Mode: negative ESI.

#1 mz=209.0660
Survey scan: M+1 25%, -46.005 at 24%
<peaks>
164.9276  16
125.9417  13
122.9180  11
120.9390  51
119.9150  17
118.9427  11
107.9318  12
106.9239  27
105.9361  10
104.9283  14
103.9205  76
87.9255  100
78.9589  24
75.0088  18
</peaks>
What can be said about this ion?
Not annotated. Retention 1.1 min. Collision energy 40.

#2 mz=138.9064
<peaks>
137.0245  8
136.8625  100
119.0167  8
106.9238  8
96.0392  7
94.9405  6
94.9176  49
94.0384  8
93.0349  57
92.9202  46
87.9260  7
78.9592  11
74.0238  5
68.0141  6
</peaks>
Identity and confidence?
Reads as inorganic or metal-containing ion. The spectrum may be mixed. Retention 1.5 min. Collision energy 40.

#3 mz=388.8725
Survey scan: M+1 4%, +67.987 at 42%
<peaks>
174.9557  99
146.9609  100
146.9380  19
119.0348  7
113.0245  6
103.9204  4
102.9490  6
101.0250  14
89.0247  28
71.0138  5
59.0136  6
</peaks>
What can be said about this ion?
Reads as inorganic or metal-containing ion. Retention 1.4 min. Collision energy 40.

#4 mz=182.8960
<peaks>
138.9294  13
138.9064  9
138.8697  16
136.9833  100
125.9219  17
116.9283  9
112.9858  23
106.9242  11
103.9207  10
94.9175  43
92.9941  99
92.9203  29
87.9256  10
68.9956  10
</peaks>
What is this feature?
Reads as inorganic or metal-containing ion. Retention 1.4 min. Collision energy 40.

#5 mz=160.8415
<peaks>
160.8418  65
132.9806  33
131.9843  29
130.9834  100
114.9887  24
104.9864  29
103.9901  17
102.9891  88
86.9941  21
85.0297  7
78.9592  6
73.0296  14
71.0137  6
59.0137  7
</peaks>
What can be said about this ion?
Unassigned. The spectrum may be mixed. Retention 1.4 min. Collision energy 40.

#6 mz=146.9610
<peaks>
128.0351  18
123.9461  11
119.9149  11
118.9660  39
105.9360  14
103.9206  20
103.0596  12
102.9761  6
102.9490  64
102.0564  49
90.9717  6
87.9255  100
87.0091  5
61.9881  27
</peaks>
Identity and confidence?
Reads as inorganic or metal-containing ion. The spectrum may be mixed. Retention 1.0 min. Collision energy 40.

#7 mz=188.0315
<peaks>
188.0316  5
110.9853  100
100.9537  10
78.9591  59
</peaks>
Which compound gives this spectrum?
Reads as inorganic or metal-containing ion. Retention 1.0 min. Collision energy 40.

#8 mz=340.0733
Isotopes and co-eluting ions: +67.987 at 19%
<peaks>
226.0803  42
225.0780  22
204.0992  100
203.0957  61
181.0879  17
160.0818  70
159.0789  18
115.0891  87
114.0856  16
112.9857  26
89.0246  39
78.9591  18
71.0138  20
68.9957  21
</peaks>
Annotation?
Unassigned. Retention 1.4 min. Collision energy 40.

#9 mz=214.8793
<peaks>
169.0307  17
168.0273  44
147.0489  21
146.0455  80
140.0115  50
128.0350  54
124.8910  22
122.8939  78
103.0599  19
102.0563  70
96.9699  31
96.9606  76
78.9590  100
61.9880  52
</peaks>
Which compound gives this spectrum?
No annotation. The spectrum may be mixed. Retention 1.0 min. Collision energy 40.

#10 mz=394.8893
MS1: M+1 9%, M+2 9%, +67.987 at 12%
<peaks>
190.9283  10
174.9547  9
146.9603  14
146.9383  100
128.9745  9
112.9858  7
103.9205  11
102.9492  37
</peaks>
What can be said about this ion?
Reads as inorganic or metal-containing ion. Retention 1.4 min. Collision energy 40.

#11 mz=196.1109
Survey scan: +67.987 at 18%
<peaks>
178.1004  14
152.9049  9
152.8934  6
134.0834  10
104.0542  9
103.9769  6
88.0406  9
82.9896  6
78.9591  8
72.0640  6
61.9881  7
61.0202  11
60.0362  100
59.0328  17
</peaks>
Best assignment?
Losses from the precursor: H2O to 178.1004. Retention 1.1 min. Collision energy 40.

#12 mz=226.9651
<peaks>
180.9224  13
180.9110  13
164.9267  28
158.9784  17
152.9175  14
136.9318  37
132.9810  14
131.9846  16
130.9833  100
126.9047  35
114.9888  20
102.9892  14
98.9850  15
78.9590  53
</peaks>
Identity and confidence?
Reads as inorganic or metal-containing ion. The spectrum may be mixed. Retention 1.4 min. Collision energy 40.

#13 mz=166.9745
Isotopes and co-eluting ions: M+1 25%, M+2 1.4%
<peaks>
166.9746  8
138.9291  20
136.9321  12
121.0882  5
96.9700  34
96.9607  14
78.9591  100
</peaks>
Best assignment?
No annotation. Retention 1.2 min. Collision energy 40.

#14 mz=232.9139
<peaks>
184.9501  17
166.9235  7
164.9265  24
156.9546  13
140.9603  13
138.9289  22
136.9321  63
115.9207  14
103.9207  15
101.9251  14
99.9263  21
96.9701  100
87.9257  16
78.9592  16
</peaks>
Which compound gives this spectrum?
Reads as inorganic or metal-containing ion. The spectrum may be mixed. Retention 1.5 min. Collision energy 40.

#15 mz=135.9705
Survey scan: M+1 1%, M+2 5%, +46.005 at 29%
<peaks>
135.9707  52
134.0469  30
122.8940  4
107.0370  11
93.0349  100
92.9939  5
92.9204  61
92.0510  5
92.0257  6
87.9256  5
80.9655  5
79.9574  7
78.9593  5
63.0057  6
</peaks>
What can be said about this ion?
Ion formula probably C2H2NO4S-. This spectrum alone may not be enough to confirm it. Retention 1.2 min. Collision energy 40.

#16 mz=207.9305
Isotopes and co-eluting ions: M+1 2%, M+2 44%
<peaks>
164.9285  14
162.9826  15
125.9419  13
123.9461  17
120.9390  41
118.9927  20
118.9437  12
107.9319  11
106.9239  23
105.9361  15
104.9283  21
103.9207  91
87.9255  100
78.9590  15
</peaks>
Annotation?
Reads as inorganic or metal-containing ion. Retention 1.4 min. Collision energy 40.

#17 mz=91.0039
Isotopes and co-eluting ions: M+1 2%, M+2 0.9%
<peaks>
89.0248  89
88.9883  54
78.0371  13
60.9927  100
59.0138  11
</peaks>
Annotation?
Losses from the precursor: CH2O to 60.9927. Retention 1.2 min. Collision energy 40.

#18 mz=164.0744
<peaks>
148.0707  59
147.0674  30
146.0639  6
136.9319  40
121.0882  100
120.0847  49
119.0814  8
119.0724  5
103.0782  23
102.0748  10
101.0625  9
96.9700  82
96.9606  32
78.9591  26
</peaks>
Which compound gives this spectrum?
Losses from the precursor: CO2 to 120.0847. Retention 1.1 min. Collision energy 40.

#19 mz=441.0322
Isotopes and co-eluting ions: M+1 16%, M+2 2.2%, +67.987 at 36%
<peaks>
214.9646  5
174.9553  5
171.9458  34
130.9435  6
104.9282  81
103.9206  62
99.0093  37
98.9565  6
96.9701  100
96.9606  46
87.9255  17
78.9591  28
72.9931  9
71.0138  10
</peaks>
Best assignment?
Reads as inorganic or metal-containing ion. Retention 1.2 min. Collision energy 40.

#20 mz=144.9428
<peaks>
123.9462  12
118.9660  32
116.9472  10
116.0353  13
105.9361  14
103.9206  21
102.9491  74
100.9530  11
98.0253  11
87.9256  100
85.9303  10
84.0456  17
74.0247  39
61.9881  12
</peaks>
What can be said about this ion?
Reads as inorganic or metal-containing ion. The spectrum may be mixed. Retention 1.4 min. Collision energy 40.

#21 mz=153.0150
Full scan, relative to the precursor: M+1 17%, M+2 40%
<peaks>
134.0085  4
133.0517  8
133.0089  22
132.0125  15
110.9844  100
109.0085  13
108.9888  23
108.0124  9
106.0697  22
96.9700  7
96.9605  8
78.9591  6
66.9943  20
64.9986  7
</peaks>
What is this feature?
Losses from the precursor: HF to 133.0089. Retention 1.0 min. Collision energy 40.

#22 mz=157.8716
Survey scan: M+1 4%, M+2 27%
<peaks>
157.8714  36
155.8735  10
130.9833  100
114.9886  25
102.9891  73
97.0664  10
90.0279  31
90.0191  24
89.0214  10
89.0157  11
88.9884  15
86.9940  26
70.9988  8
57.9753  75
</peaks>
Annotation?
Reads as inorganic or metal-containing ion. Retention 1.2 min. Collision energy 40.

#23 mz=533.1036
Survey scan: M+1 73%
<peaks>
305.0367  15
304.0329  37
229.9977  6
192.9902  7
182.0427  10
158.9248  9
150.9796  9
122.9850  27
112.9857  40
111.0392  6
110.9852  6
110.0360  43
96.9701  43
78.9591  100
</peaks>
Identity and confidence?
Unassigned. Retention 1.1 min. Collision energy 40.

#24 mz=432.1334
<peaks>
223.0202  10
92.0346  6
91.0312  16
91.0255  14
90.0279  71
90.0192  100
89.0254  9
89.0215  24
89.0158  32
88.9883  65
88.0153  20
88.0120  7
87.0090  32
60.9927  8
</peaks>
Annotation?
No annotation. Retention 1.3 min. Collision energy 40.

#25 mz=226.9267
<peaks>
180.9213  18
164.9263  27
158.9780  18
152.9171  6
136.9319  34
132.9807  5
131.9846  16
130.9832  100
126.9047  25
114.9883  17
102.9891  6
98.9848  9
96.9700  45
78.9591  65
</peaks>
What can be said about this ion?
Reads as inorganic or metal-containing ion. The spectrum may be mixed. Retention 1.5 min. Collision energy 40.

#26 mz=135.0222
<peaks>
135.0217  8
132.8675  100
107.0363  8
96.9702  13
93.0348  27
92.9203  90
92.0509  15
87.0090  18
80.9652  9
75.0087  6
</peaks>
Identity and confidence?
Reads as inorganic or metal-containing ion. The spectrum may be mixed. Retention 1.1 min. Collision energy 40.

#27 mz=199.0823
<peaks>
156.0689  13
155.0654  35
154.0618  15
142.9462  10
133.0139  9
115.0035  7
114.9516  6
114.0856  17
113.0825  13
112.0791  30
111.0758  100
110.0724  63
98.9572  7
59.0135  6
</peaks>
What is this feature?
Unassigned. The spectrum may be mixed. Retention 1.3 min. Collision energy 40.

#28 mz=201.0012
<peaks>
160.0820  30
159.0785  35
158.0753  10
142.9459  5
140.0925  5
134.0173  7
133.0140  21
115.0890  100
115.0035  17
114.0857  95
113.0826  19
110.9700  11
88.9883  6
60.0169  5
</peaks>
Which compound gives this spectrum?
Not annotated. The spectrum may be mixed. Retention 1.4 min. Collision energy 40.

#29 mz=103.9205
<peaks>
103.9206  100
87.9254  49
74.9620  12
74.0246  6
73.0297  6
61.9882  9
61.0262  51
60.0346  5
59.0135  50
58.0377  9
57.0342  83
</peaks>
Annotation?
Not annotated. Retention 1.4 min. Collision energy 40.

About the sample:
Organism: Caenorhabditis elegans
Method: negative mode
Treatment: heat shock
Fraction: 4.5-5 min
This injection: fractionation: fraction 4.5-5 min
Title: Heatshock response of C. elegans using IROA (II)
Accession: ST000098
